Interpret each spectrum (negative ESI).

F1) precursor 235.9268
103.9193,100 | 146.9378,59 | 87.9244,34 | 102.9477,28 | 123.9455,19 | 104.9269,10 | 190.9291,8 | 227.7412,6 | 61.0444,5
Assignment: Likely inorganic or metal-containing ion. (p = 0.80). It comes off at 45.4 min. Collision energy 30.

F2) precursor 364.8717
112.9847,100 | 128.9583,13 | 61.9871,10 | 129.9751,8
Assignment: Likely inorganic or metal-containing ion. (p = 0.80). It comes off at 45.5 min. Collision energy 30.

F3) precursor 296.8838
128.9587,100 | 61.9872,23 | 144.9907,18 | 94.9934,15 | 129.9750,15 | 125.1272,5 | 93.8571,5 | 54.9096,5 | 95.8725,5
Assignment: Likely inorganic or metal-containing ion. (p = 0.80). It comes off at 45.5 min. Collision energy 30.

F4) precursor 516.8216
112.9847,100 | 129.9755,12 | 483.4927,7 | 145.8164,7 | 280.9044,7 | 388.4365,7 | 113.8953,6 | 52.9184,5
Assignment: Likely inorganic or metal-containing ion. (p = 0.65). It comes off at 45.5 min. Collision energy 30.

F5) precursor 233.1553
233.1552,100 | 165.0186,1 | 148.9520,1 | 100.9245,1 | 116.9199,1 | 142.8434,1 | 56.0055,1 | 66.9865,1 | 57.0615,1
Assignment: Likely inorganic or metal-containing ion. A better scan would help confirm this. (p = 0.75). It comes off at 45.5 min. Collision energy 30.

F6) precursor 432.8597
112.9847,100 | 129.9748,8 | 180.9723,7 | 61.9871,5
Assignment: Likely inorganic or metal-containing ion. (p = 0.80). It comes off at 45.5 min. Collision energy 30.

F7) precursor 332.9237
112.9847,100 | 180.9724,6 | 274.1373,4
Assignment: Likely inorganic or metal-containing ion. (p = 0.65). It comes off at 45.5 min. Collision energy 30.

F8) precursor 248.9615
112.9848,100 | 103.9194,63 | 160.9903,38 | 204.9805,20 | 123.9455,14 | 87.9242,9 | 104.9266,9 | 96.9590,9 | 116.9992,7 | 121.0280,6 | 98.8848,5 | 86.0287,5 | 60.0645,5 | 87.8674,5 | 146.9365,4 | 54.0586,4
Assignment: Likely inorganic or metal-containing ion. (p = 0.80). It comes off at 45.6 min. Collision energy 30.

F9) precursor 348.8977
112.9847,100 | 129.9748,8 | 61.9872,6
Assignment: Likely inorganic or metal-containing ion. (p = 0.80). It comes off at 45.6 min. Collision energy 30.

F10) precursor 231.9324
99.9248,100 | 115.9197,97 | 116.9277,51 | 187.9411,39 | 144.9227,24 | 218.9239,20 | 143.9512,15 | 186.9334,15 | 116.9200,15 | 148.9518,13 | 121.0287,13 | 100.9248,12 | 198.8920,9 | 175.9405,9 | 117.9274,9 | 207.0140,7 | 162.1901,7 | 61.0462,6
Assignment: Likely inorganic or metal-containing ion. (p = 0.80). It comes off at 45.6 min. Collision energy 30.

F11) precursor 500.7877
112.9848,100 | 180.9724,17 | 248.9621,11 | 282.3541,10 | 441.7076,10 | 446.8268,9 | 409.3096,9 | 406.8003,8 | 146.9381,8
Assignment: Likely inorganic or metal-containing ion. (p = 0.80). It comes off at 45.6 min. Collision energy 30.

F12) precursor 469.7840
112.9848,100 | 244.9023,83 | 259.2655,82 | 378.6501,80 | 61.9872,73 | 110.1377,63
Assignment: Likely inorganic or metal-containing ion. (p = 0.65). It comes off at 45.7 min. Collision energy 30.

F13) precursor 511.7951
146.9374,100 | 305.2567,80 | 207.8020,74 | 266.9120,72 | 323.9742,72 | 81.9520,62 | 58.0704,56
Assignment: Likely inorganic or metal-containing ion. (p = 0.65). It comes off at 45.7 min. Collision energy 30.

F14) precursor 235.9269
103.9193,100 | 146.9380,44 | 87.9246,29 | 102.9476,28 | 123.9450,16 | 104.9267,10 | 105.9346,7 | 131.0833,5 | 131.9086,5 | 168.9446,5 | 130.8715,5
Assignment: Likely inorganic or metal-containing ion. (p = 0.80). It comes off at 45.7 min. Collision energy 30.

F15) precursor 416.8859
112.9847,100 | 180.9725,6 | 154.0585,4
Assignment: Likely inorganic or metal-containing ion. (p = 0.65). It comes off at 45.7 min. Collision energy 30.

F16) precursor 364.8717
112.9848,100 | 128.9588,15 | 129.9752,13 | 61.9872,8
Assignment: Likely inorganic or metal-containing ion. (p = 0.80). It comes off at 45.8 min. Collision energy 30.

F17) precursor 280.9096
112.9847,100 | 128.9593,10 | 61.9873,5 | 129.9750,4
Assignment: Likely inorganic or metal-containing ion. (p = 0.80). It comes off at 45.8 min. Collision energy 30.

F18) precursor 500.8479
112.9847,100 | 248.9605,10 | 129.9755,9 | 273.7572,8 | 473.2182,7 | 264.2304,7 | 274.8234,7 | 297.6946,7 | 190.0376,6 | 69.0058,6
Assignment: Likely inorganic or metal-containing ion. (p = 0.80). It comes off at 45.8 min. Collision energy 30.

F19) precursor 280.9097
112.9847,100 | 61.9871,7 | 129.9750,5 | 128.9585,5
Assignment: Likely inorganic or metal-containing ion. (p = 0.80). It comes off at 46.1 min. Collision energy 30.

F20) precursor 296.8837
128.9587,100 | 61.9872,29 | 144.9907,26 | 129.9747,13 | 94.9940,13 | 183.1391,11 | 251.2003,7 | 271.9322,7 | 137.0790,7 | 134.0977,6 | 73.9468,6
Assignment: Likely inorganic or metal-containing ion. (p = 0.80). It comes off at 46.1 min. Collision energy 30.

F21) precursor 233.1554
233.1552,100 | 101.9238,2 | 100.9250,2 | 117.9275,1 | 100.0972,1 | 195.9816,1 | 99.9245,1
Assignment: Likely inorganic or metal-containing ion. A better scan would help confirm this. (p = 0.78). It comes off at 46.1 min. Collision energy 30.

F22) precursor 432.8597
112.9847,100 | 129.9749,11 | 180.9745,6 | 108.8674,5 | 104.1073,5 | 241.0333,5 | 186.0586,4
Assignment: Likely inorganic or metal-containing ion. (p = 0.80). It comes off at 46.1 min. Collision energy 30.

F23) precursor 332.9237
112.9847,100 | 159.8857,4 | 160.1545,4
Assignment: Likely inorganic or metal-containing ion. (p = 0.65). It comes off at 46.1 min. Collision energy 30.

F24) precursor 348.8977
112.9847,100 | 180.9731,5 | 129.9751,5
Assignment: Likely inorganic or metal-containing ion. (p = 0.80). It comes off at 46.2 min. Collision energy 30.

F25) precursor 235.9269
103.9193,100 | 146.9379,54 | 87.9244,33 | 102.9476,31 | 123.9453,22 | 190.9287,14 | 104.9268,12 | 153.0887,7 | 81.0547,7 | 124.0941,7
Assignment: Likely inorganic or metal-containing ion. (p = 0.80). It comes off at 46.2 min. Collision energy 30.

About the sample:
Study organism: Reticulitermes speratus
Acquired on: Q Exactive
This injection: organism: Reticulitermes speratus; isolate: QF_MT548; tissue: Queen food
